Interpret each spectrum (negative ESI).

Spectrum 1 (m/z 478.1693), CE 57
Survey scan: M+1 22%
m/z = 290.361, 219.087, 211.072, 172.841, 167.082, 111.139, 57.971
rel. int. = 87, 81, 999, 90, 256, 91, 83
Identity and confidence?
Candidate ion formulas, none certain: C16H33NO13P-, score 0.20. Retention 1.7 min.

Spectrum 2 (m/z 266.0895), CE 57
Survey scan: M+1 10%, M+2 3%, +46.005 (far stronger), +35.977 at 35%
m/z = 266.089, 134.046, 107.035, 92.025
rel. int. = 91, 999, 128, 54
ann = C10H12N5O4- precursor, C5H4N5- deprotonated adenine, -, C4H2N3-
What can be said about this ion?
[M-H]- of C10H13N5O4, probably Adenosine, Nc1ncnc2c1ncn2C1OC(CO)C(O)C1O. (p = 0.78). Retention 1.7 min.
Ranked candidates for C10H13N5O4 [M-H]-: Adenosine, Nc1ncnc2c1ncn2C1OC(CO)C(O)C1O, p=0.78; none of these, p=0.22

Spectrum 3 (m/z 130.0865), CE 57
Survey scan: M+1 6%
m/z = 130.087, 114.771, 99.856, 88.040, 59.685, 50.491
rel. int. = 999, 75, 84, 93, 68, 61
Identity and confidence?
Ion formula C6H12NO2-; adduct and structure open. A better scan would help confirm this. Retention 1.7 min.

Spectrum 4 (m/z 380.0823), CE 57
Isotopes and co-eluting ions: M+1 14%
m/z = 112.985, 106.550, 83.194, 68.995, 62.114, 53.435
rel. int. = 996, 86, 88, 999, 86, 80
ann = C2F3O2-, -, -, CF3-, -, -
What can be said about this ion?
[M+CF3COO]- of C10H13N5O4, probably Adenosine, Nc1ncnc2c1ncn2C1OC(CO)C(O)C1O. This ion alone may not settle the call. (p = 0.73). Retention 1.7 min.

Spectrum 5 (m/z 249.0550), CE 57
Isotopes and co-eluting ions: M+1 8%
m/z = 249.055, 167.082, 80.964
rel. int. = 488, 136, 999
ann = C8H13N2O5S- precursor, C8H11N2O2- (loss of H2O3S), HO3S-
What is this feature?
Ion C8H13N2O5S-, likely [M-H]- of C8H14N2O5S; structure open. Likely class: Carboxylic acids and derivatives. A better scan would help confirm this. (p = 0.93). Retention 1.8 min.
Ranked candidates for C8H14N2O5S [M-H]-: CC(C)C1NC(=O)C(CS(=O)(=O)O)NC1=O (in silico), p=0.14; none of these, p=0.86

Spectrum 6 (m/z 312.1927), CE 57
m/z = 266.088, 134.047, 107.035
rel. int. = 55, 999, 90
ann = -, C4H8NO4-, C3H7O4-
What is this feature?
Ion formula probably C15H26N3O4-. The call may need more than this one scan. (p = 0.52). Retention 1.8 min.

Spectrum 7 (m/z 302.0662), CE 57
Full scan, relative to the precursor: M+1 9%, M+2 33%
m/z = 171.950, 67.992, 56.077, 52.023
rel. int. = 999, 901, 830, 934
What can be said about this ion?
Ion formula C10H13ClN5O4-; adduct and structure open. This ion alone may not settle the call. Some main peaks are unassigned, so the spectrum may be mixed. Retention 1.7 min.

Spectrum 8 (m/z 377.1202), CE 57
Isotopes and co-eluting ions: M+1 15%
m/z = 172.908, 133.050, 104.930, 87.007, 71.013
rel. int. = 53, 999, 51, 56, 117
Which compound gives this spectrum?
Candidate ion formulas, none certain: C14H21N2O10-, score 0.47; C23H18FO4-, score 0.14. Retention 1.7 min.

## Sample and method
Acquired on: Thermo Q Exactive HF hybrid Orbitrap
This injection: material: bacterial growth medium; run type: medium control; dose: 20 µM; medium: Brain Heart Infusion; chromatography: HILIC; ACQUITY UPLC BEH Amide (150 x 2.1mm,1.7um); sample source: bacterial growth media
Title: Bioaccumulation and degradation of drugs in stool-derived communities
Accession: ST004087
